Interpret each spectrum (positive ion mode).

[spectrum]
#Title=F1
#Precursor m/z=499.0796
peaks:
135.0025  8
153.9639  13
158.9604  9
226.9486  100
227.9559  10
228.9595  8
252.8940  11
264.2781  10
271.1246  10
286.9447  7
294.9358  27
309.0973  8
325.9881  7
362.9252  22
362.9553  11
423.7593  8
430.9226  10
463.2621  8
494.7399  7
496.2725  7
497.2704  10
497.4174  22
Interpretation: Reads as inorganic or metal-containing ion. (p = 0.65). Observed at 9.6 min.

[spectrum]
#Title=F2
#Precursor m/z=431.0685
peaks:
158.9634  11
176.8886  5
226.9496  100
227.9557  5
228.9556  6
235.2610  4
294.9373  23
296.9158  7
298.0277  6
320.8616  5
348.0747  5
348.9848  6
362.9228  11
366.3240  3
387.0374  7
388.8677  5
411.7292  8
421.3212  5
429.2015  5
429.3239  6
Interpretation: Reads as inorganic or metal-containing ion. (p = 0.65). Observed at 9.7 min.

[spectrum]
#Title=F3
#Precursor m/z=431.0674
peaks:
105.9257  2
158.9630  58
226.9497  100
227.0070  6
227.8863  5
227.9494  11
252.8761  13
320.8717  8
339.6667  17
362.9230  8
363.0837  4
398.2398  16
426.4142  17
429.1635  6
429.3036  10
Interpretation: Reads as inorganic or metal-containing ion. (p = 0.65). Observed at 10.0 min.

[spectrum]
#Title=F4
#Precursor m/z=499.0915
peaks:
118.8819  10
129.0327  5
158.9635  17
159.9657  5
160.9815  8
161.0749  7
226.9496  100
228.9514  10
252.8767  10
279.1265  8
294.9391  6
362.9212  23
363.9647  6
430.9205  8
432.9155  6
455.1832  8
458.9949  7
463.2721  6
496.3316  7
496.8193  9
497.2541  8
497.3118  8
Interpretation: Reads as inorganic or metal-containing ion. (p = 0.65). Observed at 10.1 min.

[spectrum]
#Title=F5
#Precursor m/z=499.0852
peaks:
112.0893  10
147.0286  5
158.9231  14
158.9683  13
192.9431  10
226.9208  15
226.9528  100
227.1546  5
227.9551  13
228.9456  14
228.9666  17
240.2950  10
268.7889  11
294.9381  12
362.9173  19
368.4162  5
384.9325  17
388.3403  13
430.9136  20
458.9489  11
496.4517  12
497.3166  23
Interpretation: Reads as inorganic or metal-containing ion. (p = 0.65). Observed at 10.1 min.

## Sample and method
Organism or sample type: Homo sapiens
Mass spectrometer: maXis
Study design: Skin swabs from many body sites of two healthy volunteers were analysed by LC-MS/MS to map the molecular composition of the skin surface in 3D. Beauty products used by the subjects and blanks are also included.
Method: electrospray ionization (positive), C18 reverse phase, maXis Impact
Clinical group: healthy
Extract: ethanol-water (1:1)
Material: skin swab
Dataset: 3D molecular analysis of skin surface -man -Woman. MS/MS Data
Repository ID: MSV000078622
